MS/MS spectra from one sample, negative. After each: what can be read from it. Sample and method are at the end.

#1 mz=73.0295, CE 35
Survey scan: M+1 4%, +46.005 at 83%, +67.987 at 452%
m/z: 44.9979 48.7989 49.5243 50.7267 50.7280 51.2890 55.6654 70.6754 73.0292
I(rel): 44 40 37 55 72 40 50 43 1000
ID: Composition C3H5O2-; not identified further. A better scan would help confirm this. tR 14.9 min.

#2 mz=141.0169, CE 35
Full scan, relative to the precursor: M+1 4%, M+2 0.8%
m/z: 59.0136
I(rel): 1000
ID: Probably not a sample metabolite as such: salt cluster ion, C4H6O4Na-. Estimated probability 0.97. tR 15.0 min.

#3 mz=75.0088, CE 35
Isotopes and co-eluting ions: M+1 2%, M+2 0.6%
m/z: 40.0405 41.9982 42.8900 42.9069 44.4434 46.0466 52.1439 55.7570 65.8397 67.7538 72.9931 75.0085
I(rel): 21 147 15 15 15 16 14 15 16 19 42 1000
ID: Composition C2H3O3-; not identified further. tR 15.0 min.

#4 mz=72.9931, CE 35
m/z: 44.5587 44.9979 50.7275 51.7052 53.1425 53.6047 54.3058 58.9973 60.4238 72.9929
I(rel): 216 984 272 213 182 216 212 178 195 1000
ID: Composition C2HO3-; not identified further. Possibly formed in the source. The spectrum may be mixed. tR 15.0 min.

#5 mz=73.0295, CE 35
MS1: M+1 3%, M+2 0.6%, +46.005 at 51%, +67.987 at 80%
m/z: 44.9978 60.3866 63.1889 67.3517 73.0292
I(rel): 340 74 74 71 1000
label: [CHO2- (C2H4 lost)] - - - [C3H5O2- precursor]
ID: Composition C3H5O2-; not identified further. A better scan would help confirm this. Estimated probability 0.98. tR 15.0 min.
Structure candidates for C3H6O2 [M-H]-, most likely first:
9% propionate, CCC(=O)O
5% Hydroxyacetone, CC(=O)CO
3% Methyl acetate, COC(C)=O
83% none of these

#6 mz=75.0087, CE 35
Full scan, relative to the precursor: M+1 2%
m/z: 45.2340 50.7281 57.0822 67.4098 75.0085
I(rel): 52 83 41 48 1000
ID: Composition C2H3O3-; not identified further. A better scan would help confirm this. tR 14.9 min.

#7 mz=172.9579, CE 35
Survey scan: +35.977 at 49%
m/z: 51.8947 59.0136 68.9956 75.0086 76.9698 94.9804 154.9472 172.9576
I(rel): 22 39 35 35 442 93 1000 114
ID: Reads as inorganic or metal-containing ion. Estimated probability 0.80. tR 15.0 min.

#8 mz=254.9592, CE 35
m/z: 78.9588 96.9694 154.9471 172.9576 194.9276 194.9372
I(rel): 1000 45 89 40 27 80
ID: Reads as inorganic or metal-containing ion. Estimated probability 0.80. The spectrum may be mixed. tR 15.0 min.

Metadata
Source: Homo sapiens
MS platform: Thermo Orbitrap Fusion Lumos Tribrid
Preparation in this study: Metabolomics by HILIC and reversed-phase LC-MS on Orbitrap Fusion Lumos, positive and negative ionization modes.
Treatment: untreated control
Method: HILIC negative mode
Health: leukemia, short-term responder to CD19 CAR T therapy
Material: CAR-T cells
Sample: outcome: Short term responders
Dataset: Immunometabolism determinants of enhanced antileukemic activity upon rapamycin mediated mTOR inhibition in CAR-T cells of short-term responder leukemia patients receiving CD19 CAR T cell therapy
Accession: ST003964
